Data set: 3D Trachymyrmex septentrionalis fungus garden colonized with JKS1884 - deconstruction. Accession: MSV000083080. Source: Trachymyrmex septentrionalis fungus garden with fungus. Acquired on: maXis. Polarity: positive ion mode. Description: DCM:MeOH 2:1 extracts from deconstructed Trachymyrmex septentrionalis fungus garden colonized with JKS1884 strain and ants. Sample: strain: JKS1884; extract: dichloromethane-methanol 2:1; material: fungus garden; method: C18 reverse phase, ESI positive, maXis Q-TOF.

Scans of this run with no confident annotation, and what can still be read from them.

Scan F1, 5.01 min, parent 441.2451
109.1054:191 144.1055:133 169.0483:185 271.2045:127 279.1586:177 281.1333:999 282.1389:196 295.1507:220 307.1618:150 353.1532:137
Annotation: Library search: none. No formula scored well.

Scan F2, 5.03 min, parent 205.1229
103.0563:124 107.0499:999[C7H7O+ (C6H10O lost)] 108.0519:119 115.0537:188[C9H7+ (C4H10O2 lost)] 121.0662:146 131.0865:149[C10H11+ (C3H6O2 lost)] 144.0587:320 148.0514:221[C9H8O2+•] 149.0975:181 177.0905:209[C11H13O2+ (C2H4 lost)]
Annotation: The ion is C13H17O2+. This scan alone may not settle the call. (p = 0.90)

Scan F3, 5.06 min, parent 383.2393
159.1175:99[C12H15+] 195.1015:91[C11H15O3+] 223.0916:107 223.1313:453[C11H20NaO3+] 224.1290:75 265.1377:91 295.1512:999[C14H24NaO5+ (C5H12O lost)] 317.2065:75 335.2168:235 383.2426:93[C19H36NaO6+ precursor]
Annotation: Ion C19H36NaO6+, likely [M+Na]+ of C19H36O6; structure open. This scan alone may not settle the call. (p = 0.92)

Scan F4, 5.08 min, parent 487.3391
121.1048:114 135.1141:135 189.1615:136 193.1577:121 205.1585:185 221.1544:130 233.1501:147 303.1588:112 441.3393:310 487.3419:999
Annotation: Best ion formula, uncertain: C30H47O5+.

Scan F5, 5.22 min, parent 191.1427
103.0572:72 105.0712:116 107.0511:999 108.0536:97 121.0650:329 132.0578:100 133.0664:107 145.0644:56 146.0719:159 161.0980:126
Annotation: The ion is C13H19O+. This scan alone may not settle the call. Much of the strong signal is not assigned to this ion.

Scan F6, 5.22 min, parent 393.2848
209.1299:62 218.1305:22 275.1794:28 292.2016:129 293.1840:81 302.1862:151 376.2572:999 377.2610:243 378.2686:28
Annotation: Best ion formula, uncertain: C21H37N4O3+. This ion alone may not settle the call.

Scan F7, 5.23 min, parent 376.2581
208.1438:53[C11H18N3O+] 209.1285:301[C11H17N2O2+] 218.1289:115[C12H16N3O+] 219.1126:38[C12H15N2O2+] 275.1739:123 292.2013:329[C16H26N3O2+ (C5H8O lost)] 293.1887:175[C19H23N3+•] 302.1855:404[C17H24N3O2+ (C4H10O lost)] 303.1850:43[C18H25NO3+•] 376.2584:999[C21H34N3O3+ precursor]
Annotation: Tentatively CC(C)(C)C(=O)Nc1cc(NC(=O)C(C)(C)C)cc(NC(=O)C(C)(C)C)c1 (C21H33N3O3, [M+H]+). (p = 0.70).
Chance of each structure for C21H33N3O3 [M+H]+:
- CC(C)(C)C(=O)Nc1cc(NC(=O)C(C)(C)C)cc(NC(=O)C(C)(C)C)c1, p=70%
- other, p=30%

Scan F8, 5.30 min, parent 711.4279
205.1199:71[C11H18NaO2+] 207.0993:999[C10H16NaO3+] 208.1027:136 221.1146:261[C11H18NaO3+] 222.1171:28 279.1196:96[C13H20NaO5+] 333.2029:267[C18H30NaO4+] 334.2082:55 367.2084:816 368.2124:142
Annotation: Best ion formula, uncertain: C36H64NaO12+. (p = 0.63)

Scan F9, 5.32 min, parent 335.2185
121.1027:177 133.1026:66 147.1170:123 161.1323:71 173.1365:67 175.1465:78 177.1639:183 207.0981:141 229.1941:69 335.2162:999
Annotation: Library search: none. No formula scored well.

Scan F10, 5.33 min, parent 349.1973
145.1009:49[C11H13+] 149.1034:46 159.1194:60 207.0972:140 220.1071:63 259.0876:47 261.0646:72 261.1096:999[C13H18NaO4+ (C5H12O lost)] 262.1131:63 263.1258:337[C13H20NaO4+ (C5H10O lost)]
Annotation: Ion C18H30NaO5+, likely [M+Na]+ of C18H30O5; structure open. This ion alone may not settle the call. (p = 0.70)

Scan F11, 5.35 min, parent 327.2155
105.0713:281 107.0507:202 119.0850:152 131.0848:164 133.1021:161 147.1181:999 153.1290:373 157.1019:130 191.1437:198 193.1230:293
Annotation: Ion C18H31O5+, likely [M+H]+ of C18H30O5; structure open.

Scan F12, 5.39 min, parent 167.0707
95.0501:562[C6H7O+ (C3H4O2 lost)] 103.0543:36 111.0436:142[C6H7O2+ (C3H4O lost)] 121.0297:999 123.0447:761[C7H7O2+ (C2H4O lost)] 124.0491:74 139.0417:38 149.0614:100 151.0766:149 167.0742:45
Annotation: Best ion formula, uncertain: C9H11O3+. (p = 0.53)

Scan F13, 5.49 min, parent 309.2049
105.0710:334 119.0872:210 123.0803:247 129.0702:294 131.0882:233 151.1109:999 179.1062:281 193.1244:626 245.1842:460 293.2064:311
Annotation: The ion is C18H29O4+. This scan alone may not settle the call. Much of the strong signal is not assigned to this ion.

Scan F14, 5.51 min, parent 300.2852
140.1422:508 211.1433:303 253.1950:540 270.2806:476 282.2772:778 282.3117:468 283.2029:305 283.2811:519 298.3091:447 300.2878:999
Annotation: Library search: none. No formula scored well.

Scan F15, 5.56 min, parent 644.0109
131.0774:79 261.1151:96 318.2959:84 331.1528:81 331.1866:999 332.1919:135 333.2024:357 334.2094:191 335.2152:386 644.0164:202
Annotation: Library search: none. No formula scored well.

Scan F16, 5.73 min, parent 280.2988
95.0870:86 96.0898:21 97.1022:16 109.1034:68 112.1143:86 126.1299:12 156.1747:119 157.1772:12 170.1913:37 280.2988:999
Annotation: The ion is C19H38N+.

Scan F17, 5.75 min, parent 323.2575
95.0856:226[C7H11+] 107.0860:271[C8H11+] 109.1024:299 121.1011:318[C9H13+] 135.1164:539[C10H15+] 149.1321:999[C11H17+] 163.1479:284[C12H19+] 177.1643:250[C13H21+] 189.1615:148 277.2508:519
Annotation: Likely Imbricatolic Acid, C=C1CCC2C(C)(C(=O)O)CCCC2(C)C1CCC(C)CCO (C20H34O3, [M+H]+). Class: Prenol lipids. (p = 0.81).
Chance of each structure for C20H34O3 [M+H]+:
- Imbricatolic Acid, C=C1CCC2C(C)(C(=O)O)CCCC2(C)C1CCC(C)CCO, p=81%
- CC1=CCC2C(C)(C)CCCC2(C(=O)O)C1CCC(C)CCO, p=4%
- other, p=15%

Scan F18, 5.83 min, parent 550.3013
120.0817:303[C8H10N+] 160.0765:999[C10H10NO+] 170.0584:329 177.0991:165[C5H13N4O3+] 188.0714:548[C11H10NO2+] 197.0921:168[C9H13N2O3+] 205.0969:356[C11H13N2O2+] 219.1500:541[C13H19N2O+] 245.0928:475[C13H13N2O3+] 273.1949:227
Annotation: Ion C30H40N5O5+, likely [M+H]+ of C30H39N5O5; structure open. This scan alone may not settle the call. (p = 0.75)

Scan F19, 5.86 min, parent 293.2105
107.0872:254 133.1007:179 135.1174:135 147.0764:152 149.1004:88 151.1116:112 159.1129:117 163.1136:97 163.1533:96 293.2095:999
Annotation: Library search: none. No formula scored well. Fragments with one fitting formula: 135.1174 C10H15+, 133.1007 C10H13+.

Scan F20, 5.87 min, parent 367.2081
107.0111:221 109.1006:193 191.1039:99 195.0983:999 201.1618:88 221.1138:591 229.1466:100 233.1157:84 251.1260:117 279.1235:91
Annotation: Best ion formula, uncertain: C18H32NaO6+.

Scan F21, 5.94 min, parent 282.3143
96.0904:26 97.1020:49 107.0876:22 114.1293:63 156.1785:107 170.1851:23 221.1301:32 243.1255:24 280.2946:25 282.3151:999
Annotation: The ion is C19H40N+. This scan alone may not settle the call.

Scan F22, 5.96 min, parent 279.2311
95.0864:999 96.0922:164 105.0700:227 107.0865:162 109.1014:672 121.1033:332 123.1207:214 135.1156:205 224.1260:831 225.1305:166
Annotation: The ion is C18H31O2+.

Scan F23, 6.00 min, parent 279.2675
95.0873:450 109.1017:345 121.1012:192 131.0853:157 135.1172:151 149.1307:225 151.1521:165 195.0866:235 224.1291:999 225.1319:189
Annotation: The ion is C19H35O+. This scan alone may not settle the call. Much of the strong signal is not assigned to this ion.

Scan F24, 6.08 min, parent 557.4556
105.0721:124 119.0861:185[C9H11+] 133.1002:126 161.1323:164[C12H17+] 175.1486:201[C13H19+] 187.1471:144 189.1633:138[C14H21+] 201.1631:134[C15H21+] 521.4343:130[C36H57O2+ (2 H2O lost)] 557.4539:999[C36H61O4+ precursor]
Annotation: Best ion formula, uncertain: C36H61O4+. (p = 0.81)

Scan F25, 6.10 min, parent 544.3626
116.0356:407 134.0452:585[C4H8NO4+] 145.1018:327[C11H13+] 157.1032:316 175.1118:999[C12H15O+] 227.1421:428 251.1782:519 269.1898:525[C19H25O+] 375.3039:274[C28H39+] 393.3142:456[C28H41O+]
Annotation: Best ion formula, uncertain: C32H50NO6+. (p = 0.58)

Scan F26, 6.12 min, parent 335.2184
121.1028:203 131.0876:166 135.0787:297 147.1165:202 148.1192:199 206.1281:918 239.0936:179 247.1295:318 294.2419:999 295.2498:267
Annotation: Best ion formula, uncertain: C18H32NaO4+. This scan alone may not settle the call. Much of the strong signal is not assigned to this ion.

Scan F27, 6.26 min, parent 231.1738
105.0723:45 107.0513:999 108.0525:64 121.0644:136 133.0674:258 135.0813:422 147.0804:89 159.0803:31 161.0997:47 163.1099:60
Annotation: The ion is C16H23O+. This scan alone may not settle the call. Much of the strong signal is not assigned to this ion.

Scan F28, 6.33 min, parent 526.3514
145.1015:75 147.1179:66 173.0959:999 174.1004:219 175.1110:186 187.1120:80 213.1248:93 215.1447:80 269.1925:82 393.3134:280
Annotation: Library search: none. No formula scored well. Fragments with one fitting formula: 147.1179 C11H15+, 145.1015 C11H13+.

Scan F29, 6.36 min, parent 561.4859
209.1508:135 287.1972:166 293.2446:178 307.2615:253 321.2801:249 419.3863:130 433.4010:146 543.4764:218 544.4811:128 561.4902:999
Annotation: The ion is C36H65O4+. This scan alone may not settle the call.

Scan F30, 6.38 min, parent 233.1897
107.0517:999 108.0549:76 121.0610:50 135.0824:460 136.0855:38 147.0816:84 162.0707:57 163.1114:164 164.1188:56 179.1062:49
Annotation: Best ion formula, uncertain: C16H25O+. This scan alone may not settle the call. Much of the strong signal is not assigned to this ion.
